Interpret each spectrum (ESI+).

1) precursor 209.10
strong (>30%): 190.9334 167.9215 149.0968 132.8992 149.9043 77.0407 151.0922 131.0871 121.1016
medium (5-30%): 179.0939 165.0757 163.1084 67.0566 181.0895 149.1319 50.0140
Likely inorganic or metal-containing ion. This scan alone may not settle the call. (p = 0.78). Retention 17.9 min.

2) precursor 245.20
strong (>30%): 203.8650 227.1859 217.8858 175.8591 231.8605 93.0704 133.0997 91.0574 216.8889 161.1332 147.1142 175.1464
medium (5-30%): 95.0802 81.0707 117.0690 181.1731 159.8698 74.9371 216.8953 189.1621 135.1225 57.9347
Likely inorganic or metal-containing ion. This scan alone may not settle the call. (p = 0.78). Retention 17.9 min.

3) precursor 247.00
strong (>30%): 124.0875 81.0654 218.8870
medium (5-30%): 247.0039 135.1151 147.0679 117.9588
Likely inorganic or metal-containing ion. This scan alone may not settle the call. (p = 0.78). Retention 17.9 min.

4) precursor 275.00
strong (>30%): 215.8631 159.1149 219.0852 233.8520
Likely inorganic or metal-containing ion. (p = 0.80). Retention 17.9 min.

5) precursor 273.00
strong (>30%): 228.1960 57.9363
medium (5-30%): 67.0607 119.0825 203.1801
Likely inorganic or metal-containing ion. This scan alone may not settle the call. (p = 0.78). Retention 17.9 min.

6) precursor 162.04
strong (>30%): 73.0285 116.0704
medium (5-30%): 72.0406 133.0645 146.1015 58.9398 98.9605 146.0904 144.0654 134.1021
By mass alone: 73.0285 C3H5O2+. Retention 17.9 min.

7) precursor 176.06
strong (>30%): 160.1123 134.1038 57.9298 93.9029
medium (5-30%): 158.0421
Likely inorganic or metal-containing ion. This scan alone may not settle the call. (p = 0.78). Retention 17.9 min.

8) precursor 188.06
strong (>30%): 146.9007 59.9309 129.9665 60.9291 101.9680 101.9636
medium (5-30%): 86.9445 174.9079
Likely inorganic or metal-containing ion. This scan alone may not settle the call. (p = 0.78). Retention 17.9 min.

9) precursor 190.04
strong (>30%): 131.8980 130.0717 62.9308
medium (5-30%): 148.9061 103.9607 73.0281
Likely inorganic or metal-containing ion. This scan alone may not settle the call. (p = 0.78). Retention 17.9 min.

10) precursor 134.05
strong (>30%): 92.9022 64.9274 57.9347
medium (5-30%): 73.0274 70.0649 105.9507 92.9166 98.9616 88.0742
Likely inorganic or metal-containing ion. (p = 0.80). Retention 17.9 min.

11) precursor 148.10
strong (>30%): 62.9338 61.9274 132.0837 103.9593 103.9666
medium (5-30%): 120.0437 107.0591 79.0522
Likely inorganic or metal-containing ion. This scan alone may not settle the call. (p = 0.78). Retention 17.9 min.

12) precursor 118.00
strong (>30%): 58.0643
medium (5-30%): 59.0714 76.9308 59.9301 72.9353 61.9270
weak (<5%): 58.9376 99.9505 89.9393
Likely inorganic or metal-containing ion. This scan alone may not settle the call. (p = 0.78). Retention 17.9 min.

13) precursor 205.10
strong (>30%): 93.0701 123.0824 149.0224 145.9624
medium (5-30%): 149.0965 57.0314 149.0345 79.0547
By mass alone: 79.0547 C6H7+. Retention 17.9 min.

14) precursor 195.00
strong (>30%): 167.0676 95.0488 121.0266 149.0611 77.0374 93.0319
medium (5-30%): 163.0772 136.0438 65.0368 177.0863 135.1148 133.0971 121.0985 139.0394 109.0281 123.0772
Unknown. Retention 17.9 min.

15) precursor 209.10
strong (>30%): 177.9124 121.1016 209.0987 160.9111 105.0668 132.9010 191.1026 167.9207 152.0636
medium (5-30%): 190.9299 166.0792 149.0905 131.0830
Likely inorganic or metal-containing ion. This scan alone may not settle the call. (p = 0.78). Retention 17.9 min.

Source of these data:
Species: Mus musculus
Instrument: ABI Sciex 5600 TripleTOF
Genotype: Ahr heterozygous (Ahr+/-)
Treatment: none (chow diet)
Material: serum
Run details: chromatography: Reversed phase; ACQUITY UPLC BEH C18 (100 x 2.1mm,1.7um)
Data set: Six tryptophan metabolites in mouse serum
